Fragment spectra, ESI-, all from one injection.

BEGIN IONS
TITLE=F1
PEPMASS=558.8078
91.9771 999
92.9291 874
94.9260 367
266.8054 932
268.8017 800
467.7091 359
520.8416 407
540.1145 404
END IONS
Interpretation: Likely inorganic or metal-containing ion. Retention 74 s. CE 27.5.

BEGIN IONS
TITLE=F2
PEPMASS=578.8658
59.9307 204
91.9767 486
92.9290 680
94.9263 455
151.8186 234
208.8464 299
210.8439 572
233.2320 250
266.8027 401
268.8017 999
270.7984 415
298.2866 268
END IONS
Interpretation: Likely inorganic or metal-containing ion. Retention 74 s. CE 27.5.

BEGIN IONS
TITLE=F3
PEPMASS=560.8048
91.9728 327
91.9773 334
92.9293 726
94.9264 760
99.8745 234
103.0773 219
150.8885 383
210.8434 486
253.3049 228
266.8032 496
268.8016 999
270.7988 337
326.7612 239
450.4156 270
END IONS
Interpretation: Likely inorganic or metal-containing ion. Retention 74 s. CE 27.5.

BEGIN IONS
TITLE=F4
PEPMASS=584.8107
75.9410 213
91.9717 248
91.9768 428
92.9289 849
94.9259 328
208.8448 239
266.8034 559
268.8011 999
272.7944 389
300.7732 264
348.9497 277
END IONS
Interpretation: Likely inorganic or metal-containing ion. The spectrum may be mixed. Retention 75 s. CE 27.5.

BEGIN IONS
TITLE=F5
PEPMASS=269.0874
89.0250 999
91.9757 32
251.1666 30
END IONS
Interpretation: Tentative composition C9H17O9-. This scan alone may not settle the call. Retention 104 s. CE 27.5.
Assigned peaks: 89.0250 C3H5O3-

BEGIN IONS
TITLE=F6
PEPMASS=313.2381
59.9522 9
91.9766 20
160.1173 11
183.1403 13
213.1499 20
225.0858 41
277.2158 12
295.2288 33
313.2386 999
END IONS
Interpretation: The ion is C18H33O4-. Retention 106 s. CE 27.5.

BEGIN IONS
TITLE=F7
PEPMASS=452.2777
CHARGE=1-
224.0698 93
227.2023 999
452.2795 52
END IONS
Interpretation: Likely formula C21H44NO7P ([M-H]-, ion C21H43NO7P-). Retention 138 s. CE 27.5.
Assigned peaks: 452.2795 C21H43NO7P- (precursor); 227.2023 C14H27O2-; 224.0698 C7H15NO5P-
Ranked candidates for C21H44NO7P [M-H]-: CCCCCCCCCCCCCC(=O)OCC(O)COP(=O)(O)OCCN(C)C 0.30; none of these 0.70

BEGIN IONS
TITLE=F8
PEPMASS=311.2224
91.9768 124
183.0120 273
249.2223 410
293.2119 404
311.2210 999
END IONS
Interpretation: Tentatively the lipid FA 18:2;O2 (C18H32O4, [M-H]-). The spectrum may be mixed. Retention 141 s. CE 27.5.
Assigned peaks: 311.2210 C18H31O4- (precursor); 293.2119 C18H29O3- loss of H2O; 249.2223 C17H29O- loss of CH2O3

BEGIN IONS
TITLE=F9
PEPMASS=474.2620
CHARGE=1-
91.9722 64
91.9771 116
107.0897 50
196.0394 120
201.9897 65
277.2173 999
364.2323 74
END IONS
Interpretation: Probably LPC 13:0, C21H44NO7P, as [M+Na-2H]-. This ion alone may not settle the call. Retention 141 s. CE 27.5.
Assigned peaks: 201.9897 C4H6NNaO5P-

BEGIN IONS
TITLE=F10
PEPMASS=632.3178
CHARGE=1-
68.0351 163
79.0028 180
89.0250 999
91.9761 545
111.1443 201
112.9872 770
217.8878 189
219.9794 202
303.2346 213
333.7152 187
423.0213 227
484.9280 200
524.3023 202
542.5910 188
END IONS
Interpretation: The ion is C28H52NNaO11P-. This ion alone may not settle the call. Retention 165 s. CE 27.5.

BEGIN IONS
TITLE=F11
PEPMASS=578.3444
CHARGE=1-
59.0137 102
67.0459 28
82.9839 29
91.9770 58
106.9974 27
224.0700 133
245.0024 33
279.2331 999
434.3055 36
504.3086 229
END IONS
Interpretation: Probably LPC 18:2, C26H50NO7P, as [M+CH3COO]-. Retention 165 s. CE 27.5.
Assigned peaks: 504.3086 C25H47NO7P- loss of C3H6O2; 279.2331 C18H31O2-; 224.0700 C7H15NO5P-; 59.0137 C2H3O2-

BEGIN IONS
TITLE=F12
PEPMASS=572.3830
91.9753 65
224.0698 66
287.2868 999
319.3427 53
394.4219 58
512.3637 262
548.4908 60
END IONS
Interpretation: Precursor loses C2H4O2 to 512.3637. Retention 202 s. CE 27.5.

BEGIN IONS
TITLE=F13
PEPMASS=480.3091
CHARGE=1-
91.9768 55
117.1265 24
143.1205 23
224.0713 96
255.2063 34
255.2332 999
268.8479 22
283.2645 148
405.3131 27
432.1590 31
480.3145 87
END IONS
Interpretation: Likely formula C23H48NO7P ([M-H]-, ion C23H47NO7P-). Retention 231 s. CE 27.5.
Assigned peaks: 480.3145 C23H47NO7P- (precursor); 283.2645 C18H35O2-; 255.2332 C16H31O2-
Ranked candidates for C23H48NO7P [M-H]-: CCCCCCCCCCCCCCCC(=O)OCC(O)COP(=O)(O)OCCN(C)C 0.30; none of these 0.70

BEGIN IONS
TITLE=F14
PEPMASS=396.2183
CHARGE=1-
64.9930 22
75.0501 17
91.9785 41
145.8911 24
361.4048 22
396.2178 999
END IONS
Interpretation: Tentative composition C24H30NO4-. Retention 257 s. CE 27.5.

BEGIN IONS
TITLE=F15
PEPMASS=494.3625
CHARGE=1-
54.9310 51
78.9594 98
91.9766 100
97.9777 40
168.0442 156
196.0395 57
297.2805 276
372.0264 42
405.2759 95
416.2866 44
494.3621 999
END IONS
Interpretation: Tentative composition C25H53NO6P-. Retention 266 s. CE 27.5.
Assigned peaks: 494.3621 C25H53NO6P- (precursor); 297.2805 C19H37O2-; 196.0395 C5H11NO5P-; 168.0442 C4H11NO4P-; 78.9594 O3P-
Ranked candidates for C25H54NO6P [M-H]-: CCCCCCCCCCCCCCCCCCOCC(O)COP(=O)(O)OCCN(C)C 0.17; none of these 0.83

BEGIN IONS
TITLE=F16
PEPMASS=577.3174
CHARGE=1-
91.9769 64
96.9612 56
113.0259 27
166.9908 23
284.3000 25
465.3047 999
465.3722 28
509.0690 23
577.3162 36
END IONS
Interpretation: Formula candidates: C27H51N2O7P2- (score 0.76, explains 75%). The first would be C27H52N2O7P2 as [M-H]-. Retention 306 s. CE 27.5.

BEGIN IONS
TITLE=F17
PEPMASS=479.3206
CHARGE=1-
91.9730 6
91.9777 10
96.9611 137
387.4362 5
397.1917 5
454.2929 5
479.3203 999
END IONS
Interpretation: Tentative composition C28H47O4S-. Retention 323 s. CE 27.5.
Assigned peaks: 479.3203 C28H47O4S- (precursor); 96.9611 HO4S-
Ranked candidates for C28H48O4S [M-H]-: C=C(CCC(C)C1CCC2C3CCC4CC(OS(=O)(=O)O)CCC4(C)C3CCC12C)C(C)C 0.25; none of these 0.75

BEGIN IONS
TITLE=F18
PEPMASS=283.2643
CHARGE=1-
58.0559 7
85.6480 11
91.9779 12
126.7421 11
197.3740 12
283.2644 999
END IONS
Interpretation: Tentative composition C18H35O2-. This scan alone may not settle the call. Retention 351 s. CE 27.5.

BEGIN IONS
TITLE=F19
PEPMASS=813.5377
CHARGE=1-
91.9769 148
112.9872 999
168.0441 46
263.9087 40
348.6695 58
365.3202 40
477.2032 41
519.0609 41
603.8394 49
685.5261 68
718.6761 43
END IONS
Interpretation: The ion is C41H79N2NaO10P-. This ion alone may not settle the call. Retention 434 s. CE 27.5.

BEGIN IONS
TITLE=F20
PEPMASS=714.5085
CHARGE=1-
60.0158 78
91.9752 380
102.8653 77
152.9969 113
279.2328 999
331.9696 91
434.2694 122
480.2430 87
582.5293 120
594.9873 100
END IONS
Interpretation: Probably PE 34:2, C39H74NO8P, as [M-H]-. Retention 434 s. CE 27.5.
Assigned peaks: 434.2694 C21H41NO6P-; 279.2328 C18H31O2-; 152.9969 C3H6O5P-

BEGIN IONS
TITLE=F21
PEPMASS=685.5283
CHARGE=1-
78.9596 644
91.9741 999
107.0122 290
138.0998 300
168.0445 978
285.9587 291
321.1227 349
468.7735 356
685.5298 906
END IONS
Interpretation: Tentative composition C38H74N2O6P-. Retention 449 s. CE 27.5.

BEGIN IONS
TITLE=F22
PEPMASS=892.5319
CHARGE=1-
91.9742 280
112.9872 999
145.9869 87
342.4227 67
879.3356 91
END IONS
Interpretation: The ion is C46H80NNaO12P-. This ion alone may not settle the call. Retention 470 s. CE 27.5.

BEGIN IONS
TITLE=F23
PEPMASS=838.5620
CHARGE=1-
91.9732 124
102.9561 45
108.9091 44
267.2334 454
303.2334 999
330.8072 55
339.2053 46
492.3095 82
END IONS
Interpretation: Likely formula C45H80NO8P ([M+HCOO]-, ion C46H81NO10P-). This scan alone may not settle the call. Retention 492 s. CE 27.5.
Assigned peaks: 492.3095 C24H47NO7P-; 303.2334 C20H31O2-; 267.2334 C17H31O2-

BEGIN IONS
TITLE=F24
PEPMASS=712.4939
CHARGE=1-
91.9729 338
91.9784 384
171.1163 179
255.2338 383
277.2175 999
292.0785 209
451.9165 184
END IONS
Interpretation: Probably PE 34:3, C39H72NO8P, as [M-H]-. Retention 506 s. CE 27.5.
Assigned peaks: 277.2175 C18H29O2-; 255.2338 C16H31O2-

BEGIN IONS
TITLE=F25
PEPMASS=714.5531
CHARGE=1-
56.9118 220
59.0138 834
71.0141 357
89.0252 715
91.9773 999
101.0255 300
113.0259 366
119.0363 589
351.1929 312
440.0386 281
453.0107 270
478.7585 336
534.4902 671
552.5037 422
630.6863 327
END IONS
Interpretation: The ion is C40H76NO9-. Retention 515 s. CE 27.5.
Assigned peaks: 552.5037 C34H66NO4-; 534.4902 C34H64NO3-; 119.0363 C4H7O4-; 101.0255 C4H5O3-; 89.0252 C3H5O3-; 71.0141 C3H3O2-; 59.0138 C2H3O2-

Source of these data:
Species: Mus musculus
Acquired on: Thermo Q Exactive Orbitrap
Run details: material: blood plasma; medium: control diet; treatment: dimethyl fumarate; diet: ctrl; sample source: Plasma
Title: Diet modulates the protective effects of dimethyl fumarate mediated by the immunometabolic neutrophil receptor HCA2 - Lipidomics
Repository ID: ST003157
